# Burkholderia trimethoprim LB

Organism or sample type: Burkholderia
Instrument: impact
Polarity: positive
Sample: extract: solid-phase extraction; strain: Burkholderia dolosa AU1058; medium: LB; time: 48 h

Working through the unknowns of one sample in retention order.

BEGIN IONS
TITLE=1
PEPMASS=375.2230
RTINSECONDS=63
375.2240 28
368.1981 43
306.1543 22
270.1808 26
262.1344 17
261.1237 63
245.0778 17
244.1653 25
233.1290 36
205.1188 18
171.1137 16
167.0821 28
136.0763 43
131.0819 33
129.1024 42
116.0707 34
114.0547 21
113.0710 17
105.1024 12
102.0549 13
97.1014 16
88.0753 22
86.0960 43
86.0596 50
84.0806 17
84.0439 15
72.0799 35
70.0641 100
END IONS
Best ion formula, uncertain: C16H31N4O6+. This spectrum alone may not be enough to confirm it. Estimated probability 0.60.

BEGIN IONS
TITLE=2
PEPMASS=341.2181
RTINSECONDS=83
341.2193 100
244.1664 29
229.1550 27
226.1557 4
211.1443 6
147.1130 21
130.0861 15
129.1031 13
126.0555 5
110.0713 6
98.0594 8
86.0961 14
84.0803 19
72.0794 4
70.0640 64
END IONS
Composition C16H29N4O4+; not identified further. Estimated probability 1.00.

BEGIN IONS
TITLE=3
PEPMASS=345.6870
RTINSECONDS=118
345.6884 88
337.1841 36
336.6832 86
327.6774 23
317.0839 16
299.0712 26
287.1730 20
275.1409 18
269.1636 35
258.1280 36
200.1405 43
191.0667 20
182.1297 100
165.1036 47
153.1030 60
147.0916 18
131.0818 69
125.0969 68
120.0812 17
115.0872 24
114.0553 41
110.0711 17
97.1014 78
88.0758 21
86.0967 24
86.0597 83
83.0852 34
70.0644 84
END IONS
Neutral losses: H2O to 327.6774. By mass alone: 97.1014 C7H13+, 86.0597 C4H8NO+, 70.0644 C4H8N+.

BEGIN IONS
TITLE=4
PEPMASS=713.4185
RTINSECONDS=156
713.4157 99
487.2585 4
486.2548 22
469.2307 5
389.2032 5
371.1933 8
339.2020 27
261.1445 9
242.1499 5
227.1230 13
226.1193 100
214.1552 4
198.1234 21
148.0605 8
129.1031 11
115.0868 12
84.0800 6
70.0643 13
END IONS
By mass alone: 129.1031 C6H13N2O+, 115.0868 C5H11N2O+.

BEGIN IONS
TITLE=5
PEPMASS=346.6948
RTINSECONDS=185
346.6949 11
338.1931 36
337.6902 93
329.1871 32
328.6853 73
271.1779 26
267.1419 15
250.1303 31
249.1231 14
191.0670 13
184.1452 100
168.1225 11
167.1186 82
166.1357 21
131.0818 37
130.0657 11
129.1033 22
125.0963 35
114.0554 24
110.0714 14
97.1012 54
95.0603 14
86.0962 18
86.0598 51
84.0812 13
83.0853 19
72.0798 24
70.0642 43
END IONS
Neutral losses: H2O to 328.6853. By mass alone: 131.0818 C5H11N2O2+, 97.1012 C7H13+, 86.0598 C4H8NO+.

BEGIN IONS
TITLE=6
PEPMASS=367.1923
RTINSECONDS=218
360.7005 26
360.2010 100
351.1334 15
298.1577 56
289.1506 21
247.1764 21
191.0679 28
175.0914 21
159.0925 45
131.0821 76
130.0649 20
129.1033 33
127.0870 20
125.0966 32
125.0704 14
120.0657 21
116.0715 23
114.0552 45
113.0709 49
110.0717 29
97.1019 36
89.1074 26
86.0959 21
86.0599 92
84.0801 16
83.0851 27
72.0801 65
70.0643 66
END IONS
By mass alone: 113.0709 C5H9N2O+, 86.0599 C4H8NO+, 72.0801 C4H10N+.

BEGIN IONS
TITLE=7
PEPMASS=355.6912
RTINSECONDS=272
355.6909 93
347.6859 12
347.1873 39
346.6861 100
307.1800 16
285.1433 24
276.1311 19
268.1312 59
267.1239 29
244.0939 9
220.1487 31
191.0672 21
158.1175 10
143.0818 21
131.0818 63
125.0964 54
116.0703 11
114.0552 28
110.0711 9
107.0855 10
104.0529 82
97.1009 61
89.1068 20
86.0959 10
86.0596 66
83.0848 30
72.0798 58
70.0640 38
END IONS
By mass alone: 131.0818 C5H11N2O2+, 97.1009 C7H13+, 86.0596 C4H8NO+.

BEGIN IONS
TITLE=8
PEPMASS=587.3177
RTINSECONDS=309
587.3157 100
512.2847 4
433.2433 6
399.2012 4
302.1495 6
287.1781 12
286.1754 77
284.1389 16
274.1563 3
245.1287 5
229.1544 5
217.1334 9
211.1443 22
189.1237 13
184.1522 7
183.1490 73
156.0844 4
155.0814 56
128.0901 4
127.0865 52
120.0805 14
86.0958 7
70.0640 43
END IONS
By mass alone: 86.0958 C5H12N+.

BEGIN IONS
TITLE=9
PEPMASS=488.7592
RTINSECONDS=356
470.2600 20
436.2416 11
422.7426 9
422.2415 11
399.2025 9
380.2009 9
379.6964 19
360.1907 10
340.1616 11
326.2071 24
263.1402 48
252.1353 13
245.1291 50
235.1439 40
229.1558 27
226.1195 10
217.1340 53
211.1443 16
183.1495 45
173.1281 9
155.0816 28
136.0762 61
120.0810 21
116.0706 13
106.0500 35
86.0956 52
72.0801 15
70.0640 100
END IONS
By mass alone: 136.0762 C8H10NO+, 106.0500 C3H8NO3+, 72.0801 C4H10N+.

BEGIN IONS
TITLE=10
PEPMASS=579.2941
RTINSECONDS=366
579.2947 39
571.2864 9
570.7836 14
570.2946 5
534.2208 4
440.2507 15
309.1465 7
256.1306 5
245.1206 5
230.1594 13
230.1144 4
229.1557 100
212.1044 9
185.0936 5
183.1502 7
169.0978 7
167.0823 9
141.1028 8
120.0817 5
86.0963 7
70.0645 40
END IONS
By mass alone: 141.1028 C7H13N2O+, 86.0963 C5H12N+, 70.0645 C4H8N+.

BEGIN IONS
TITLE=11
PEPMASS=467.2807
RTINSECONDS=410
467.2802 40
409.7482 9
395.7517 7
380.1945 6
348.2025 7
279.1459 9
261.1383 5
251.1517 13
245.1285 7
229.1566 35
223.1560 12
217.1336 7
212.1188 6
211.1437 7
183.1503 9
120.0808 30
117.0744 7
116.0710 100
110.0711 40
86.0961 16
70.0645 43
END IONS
By mass alone: 116.0710 C5H10NO2+, 110.0711 C5H8N3+, 70.0645 C4H8N+.

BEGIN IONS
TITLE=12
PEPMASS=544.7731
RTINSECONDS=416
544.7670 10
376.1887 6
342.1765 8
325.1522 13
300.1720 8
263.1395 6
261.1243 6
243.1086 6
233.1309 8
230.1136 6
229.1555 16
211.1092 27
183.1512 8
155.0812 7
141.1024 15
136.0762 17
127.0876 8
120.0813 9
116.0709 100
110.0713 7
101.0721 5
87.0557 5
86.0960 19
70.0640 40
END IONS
By mass alone: 136.0762 C8H10NO+, 116.0709 C5H10NO2+, 86.0960 C5H12N+.

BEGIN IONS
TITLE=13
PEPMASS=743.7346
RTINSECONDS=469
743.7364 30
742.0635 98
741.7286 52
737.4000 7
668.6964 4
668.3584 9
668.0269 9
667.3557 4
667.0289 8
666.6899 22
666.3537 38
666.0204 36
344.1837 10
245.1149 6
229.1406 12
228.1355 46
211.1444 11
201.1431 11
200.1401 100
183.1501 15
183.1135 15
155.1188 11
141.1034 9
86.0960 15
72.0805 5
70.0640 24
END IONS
By mass alone: 155.1188 C8H15N2O+, 86.0960 C5H12N+, 72.0805 C4H10N+.

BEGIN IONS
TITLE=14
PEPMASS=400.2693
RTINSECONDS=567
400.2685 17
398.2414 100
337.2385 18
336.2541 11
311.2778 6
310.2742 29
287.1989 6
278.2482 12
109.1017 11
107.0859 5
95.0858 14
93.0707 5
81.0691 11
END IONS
Neutral losses: CH2O2 + H2O to 336.2541. By mass alone: 109.1017 C8H13+, 95.0858 C7H11+, 93.0707 C7H9+.

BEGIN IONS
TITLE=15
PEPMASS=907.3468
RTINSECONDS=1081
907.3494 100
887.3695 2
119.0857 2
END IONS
Best ion formula, uncertain: C53H58NaO8P2+. This ion alone may not settle the call.
